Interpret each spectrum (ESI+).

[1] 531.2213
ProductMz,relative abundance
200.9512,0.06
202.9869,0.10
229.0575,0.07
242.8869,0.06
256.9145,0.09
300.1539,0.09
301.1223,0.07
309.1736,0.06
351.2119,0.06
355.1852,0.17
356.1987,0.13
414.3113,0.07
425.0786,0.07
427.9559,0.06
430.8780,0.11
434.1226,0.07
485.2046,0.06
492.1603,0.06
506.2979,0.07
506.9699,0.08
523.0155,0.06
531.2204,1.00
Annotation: Best ion formula, uncertain: C26H36NaO10+. RT 3.8 min.

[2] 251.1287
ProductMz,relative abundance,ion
131.9151,0.07,
208.9147,0.05,
209.1183,1.00,C12H17O3+
210.1244,0.11,
219.0150,0.12,
241.0188,0.07,
246.0493,0.08,
251.1311,0.06,
Annotation: Best ion formula, uncertain: C14H19O4+. RT 3.8 min.
Ranked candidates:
- CCCCCc1oc(CCC(=O)O)c(C(=O)O)c1C as [M+H-H2O]+ (0.11)
- (3-acetyloxy-2,4,5,6-tetramethylphenyl) acetate, CC(=O)Oc1c(C)c(C)c(C)c(OC(C)=O)c1C as [M+H]+ (0.05)
- not listed (0.84)

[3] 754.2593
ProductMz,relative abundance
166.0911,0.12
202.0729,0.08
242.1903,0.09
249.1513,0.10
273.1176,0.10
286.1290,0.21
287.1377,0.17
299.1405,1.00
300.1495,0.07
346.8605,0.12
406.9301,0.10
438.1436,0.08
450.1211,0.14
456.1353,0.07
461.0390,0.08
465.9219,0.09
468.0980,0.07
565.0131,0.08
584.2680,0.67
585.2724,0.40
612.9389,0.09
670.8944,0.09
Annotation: Formula candidates: C27H48NO23+ (score 0.19, explains 76%). RT 3.9 min.

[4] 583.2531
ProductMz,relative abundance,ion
81.0675,0.07,
145.0497,0.07,
180.1056,0.09,
210.1166,0.07,
241.1289,0.10,C10H17N4O3+
244.0947,0.08,
253.1253,0.12,C17H17O2+
259.2418,0.09,
272.1068,0.07,C19H14NO+
285.1256,0.09,
297.1274,0.14,C22H17O+
299.1456,0.09,
300.1446,0.11,C14H22NO6+
482.0337,0.07,
496.2090,0.07,C31H30NO5+
510.2301,0.07,C32H32NO5+
538.9200,0.07,
566.2400,0.10,
567.2327,0.09,
581.0016,0.09,
581.2439,0.07,
583.2557,1.00,precursor
Annotation: Best ion formula, uncertain: C33H35N4O6+. This scan alone may not settle the call. RT 4.0 min.

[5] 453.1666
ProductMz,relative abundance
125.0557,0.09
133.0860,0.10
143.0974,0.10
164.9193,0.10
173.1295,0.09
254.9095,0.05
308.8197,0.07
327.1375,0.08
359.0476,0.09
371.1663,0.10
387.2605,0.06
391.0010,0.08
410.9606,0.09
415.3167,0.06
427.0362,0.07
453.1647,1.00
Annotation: Best ion formula, uncertain: C24H30KO6+. This ion alone may not settle the call. RT 4.0 min.

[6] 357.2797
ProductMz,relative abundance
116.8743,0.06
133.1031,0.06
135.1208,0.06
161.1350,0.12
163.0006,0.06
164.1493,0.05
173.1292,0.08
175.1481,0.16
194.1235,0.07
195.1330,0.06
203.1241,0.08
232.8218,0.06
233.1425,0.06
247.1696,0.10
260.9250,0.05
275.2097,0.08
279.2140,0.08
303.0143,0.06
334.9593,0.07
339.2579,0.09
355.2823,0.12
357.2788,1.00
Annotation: Best ion formula, uncertain: C24H37O2+. RT 4.1 min.

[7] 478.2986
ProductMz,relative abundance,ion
80.0560,0.12,
133.1015,0.18,C10H13+
164.0168,0.14,
180.9683,0.09,
197.9608,0.10,
203.1923,0.11,
211.1695,0.14,C13H23O2+
216.0631,0.12,
225.0456,0.16,
237.1845,0.13,C15H25O2+
283.1676,0.12,C12H28O5P+
306.2846,0.14,
337.2765,1.00,C21H37O3+
338.2723,0.11,
339.2867,0.10,C21H39O3+
384.0260,0.10,
395.0441,0.10,
417.2522,0.11,
420.8274,0.09,
437.9448,0.12,
455.0276,0.10,
460.2697,0.10,
Annotation: Tentatively the lipid LPE 18:2 (C23H44NO7P, [M+H]+). This scan alone may not settle the call. RT 4.2 min.

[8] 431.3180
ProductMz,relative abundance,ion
80.9479,0.07,
83.0488,0.09,C5H7O+
97.0633,0.17,C6H9O+
137.0936,0.07,
151.1152,0.07,
157.1027,0.17,C12H13+
177.1279,0.07,C12H17O+
177.1662,0.11,
229.1577,0.08,C16H21O+
269.1873,0.08,C19H25O+
270.1928,0.07,
297.2194,0.11,C21H29O+
303.8401,0.08,
305.9870,0.10,
355.2711,0.08,
367.2952,0.17,C26H39O+
368.3011,0.08,
382.8451,0.07,
395.2929,0.21,C27H39O2+
413.2976,0.21,
414.3116,0.11,
431.3172,1.00,precursor
Annotation: Best ion formula, uncertain: C27H43O4+. RT 4.4 min.

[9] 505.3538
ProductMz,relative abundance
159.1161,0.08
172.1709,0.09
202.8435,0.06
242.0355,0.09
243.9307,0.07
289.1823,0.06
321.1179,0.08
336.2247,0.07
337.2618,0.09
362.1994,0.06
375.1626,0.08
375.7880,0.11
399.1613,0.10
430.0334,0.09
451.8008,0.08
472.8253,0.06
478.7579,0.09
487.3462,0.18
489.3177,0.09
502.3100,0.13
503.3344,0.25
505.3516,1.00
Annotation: Best ion formula, uncertain: C28H50NaO6+. This scan alone may not settle the call. RT 4.5 min.

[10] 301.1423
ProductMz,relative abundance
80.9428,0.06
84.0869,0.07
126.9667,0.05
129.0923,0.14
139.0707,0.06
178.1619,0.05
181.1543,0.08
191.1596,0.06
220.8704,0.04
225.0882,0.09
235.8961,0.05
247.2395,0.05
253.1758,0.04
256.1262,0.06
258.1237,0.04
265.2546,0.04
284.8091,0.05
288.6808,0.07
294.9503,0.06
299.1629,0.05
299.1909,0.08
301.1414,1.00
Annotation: Best ion formula, uncertain: C16H22NaO4+. This scan alone may not settle the call. RT 4.7 min.

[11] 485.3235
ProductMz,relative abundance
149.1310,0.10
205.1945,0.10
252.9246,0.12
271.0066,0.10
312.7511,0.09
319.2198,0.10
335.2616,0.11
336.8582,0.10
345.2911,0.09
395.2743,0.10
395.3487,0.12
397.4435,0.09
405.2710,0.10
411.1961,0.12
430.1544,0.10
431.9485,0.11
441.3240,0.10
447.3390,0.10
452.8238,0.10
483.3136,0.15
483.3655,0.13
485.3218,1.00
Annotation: Best ion formula, uncertain: C28H46NaO5+. This ion alone may not settle the call. Some main peaks are unassigned, so the spectrum may be mixed. RT 4.8 min.

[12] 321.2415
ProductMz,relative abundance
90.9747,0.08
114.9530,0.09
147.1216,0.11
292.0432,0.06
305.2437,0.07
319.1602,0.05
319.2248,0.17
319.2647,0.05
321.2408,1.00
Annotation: The ion is C20H33O3+. This scan alone may not settle the call. RT 4.8 min.

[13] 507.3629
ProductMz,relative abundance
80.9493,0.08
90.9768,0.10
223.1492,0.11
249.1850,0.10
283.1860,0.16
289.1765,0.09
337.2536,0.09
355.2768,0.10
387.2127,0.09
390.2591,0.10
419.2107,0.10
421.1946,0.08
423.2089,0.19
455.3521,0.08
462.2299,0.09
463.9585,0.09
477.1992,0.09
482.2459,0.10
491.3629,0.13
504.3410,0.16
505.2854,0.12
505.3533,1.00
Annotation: Best ion formula, uncertain: C28H52NaO6+. This scan alone may not settle the call. RT 4.8 min.

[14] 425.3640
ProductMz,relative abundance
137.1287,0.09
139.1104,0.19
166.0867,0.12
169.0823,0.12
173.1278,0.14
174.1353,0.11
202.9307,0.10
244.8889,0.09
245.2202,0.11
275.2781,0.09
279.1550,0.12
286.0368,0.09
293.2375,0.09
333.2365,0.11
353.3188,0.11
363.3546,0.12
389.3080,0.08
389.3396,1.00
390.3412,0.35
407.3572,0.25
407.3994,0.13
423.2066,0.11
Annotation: Best ion formula, uncertain: C26H49O4+. RT 5.0 min.

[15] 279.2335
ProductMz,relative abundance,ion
81.0694,0.58,C6H9+
95.0847,0.12,C7H11+
109.1024,0.17,C8H13+
123.1155,0.42,C9H15+
133.1031,0.17,C10H13+
151.1198,0.11,
157.8871,0.12,
163.1501,0.09,C12H19+
165.1259,0.11,C11H17O+
171.0331,0.09,
184.1769,0.14,
201.1141,0.12,
209.1530,0.10,C13H21O2+
212.9857,0.10,
217.1938,0.12,C16H25+
223.1562,0.10,
228.0953,0.10,
230.0446,0.11,
243.2123,0.12,C18H27+
245.2307,0.12,
277.2203,0.10,
279.2344,1.00,precursor
Annotation: Best ion formula, uncertain: C18H31O2+. RT 5.0 min.

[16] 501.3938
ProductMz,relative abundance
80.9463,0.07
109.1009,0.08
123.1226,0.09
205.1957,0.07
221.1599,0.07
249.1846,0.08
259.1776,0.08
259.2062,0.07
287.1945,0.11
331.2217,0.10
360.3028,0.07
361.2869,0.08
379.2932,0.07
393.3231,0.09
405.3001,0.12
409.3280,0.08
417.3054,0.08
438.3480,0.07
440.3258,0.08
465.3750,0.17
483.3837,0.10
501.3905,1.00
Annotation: Best ion formula, uncertain: C32H53O4+. RT 5.1 min.

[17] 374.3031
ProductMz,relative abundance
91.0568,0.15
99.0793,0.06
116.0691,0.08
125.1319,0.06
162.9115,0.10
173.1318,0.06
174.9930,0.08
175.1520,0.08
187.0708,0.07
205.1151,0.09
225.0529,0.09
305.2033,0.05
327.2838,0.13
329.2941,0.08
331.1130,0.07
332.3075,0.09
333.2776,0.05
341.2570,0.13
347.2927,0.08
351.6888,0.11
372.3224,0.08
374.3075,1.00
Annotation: Best ion formula, uncertain: C22H41NNaO2+. This ion alone may not settle the call. RT 5.1 min.

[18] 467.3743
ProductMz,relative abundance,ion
123.1173,0.11,C9H15+
213.1611,0.10,
277.2383,0.08,C15H33O4+
279.2328,0.08,C18H31O2+
291.2305,0.12,C19H31O2+
297.2209,0.09,
303.2298,0.13,
319.2636,0.09,C21H35O2+
389.3368,0.08,C26H45O2+
397.3498,0.11,
403.3562,0.42,C27H47O2+
413.3455,0.44,C28H45O2+
414.3424,0.20,
415.3551,0.15,
421.3260,0.09,
431.3548,1.00,C28H47O3+
432.3248,0.08,
447.3446,0.14,
449.3602,0.40,C28H49O4+
450.3404,0.10,
450.3659,0.16,
465.3607,0.12,
Annotation: Best ion formula, uncertain: C28H51O5+. RT 5.1 min.

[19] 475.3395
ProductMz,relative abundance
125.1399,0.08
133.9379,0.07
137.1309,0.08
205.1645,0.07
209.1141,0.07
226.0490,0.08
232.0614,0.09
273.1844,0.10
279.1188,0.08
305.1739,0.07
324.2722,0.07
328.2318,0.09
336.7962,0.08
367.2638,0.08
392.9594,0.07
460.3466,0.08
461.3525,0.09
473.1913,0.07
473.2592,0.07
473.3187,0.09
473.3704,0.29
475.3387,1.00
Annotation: Best ion formula, uncertain: C29H47O5+. This scan alone may not settle the call. RT 5.1 min.

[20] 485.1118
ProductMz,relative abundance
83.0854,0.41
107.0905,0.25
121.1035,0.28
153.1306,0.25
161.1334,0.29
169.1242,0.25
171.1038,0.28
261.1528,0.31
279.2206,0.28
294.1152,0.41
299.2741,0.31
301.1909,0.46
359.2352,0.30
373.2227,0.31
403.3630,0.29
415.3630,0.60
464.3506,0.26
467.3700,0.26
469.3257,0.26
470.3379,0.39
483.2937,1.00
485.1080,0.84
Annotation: Best ion formula, uncertain: C23H21F3N2NaO3S+. This ion alone may not settle the call. Some main peaks are unassigned, so the spectrum may be mixed. RT 5.1 min.

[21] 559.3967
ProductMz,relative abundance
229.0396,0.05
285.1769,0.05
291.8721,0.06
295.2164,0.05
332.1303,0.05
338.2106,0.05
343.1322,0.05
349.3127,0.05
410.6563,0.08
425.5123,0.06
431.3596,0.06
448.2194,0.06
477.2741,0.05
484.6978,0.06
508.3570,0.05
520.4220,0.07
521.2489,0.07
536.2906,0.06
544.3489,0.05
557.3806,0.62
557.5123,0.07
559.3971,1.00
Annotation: Best ion formula, uncertain: C32H56NaO6+. This ion alone may not settle the call. RT 5.1 min.

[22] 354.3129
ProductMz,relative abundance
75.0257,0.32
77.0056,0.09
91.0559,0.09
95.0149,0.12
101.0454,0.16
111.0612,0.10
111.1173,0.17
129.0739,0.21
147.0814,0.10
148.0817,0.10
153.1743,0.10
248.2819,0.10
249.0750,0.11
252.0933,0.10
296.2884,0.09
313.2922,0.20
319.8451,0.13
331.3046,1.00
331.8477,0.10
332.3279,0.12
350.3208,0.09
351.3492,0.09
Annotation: By mass alone: 111.1173 C8H15+. RT 5.1 min.

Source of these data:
Organism: Homo sapiens
Acquired on: maXis
Preparation in this study: Blood plasma untargeted LC-MS/MS on a maXis qTOF, positive mode.
Clinical group: after antibiotics
Treatment: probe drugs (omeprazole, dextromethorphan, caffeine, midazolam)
Material: blood plasma
Method: LC-MS/MS positive mode maXis
Time: 000 min after dosing
Dataset: INN - Drug Metabolism Blood
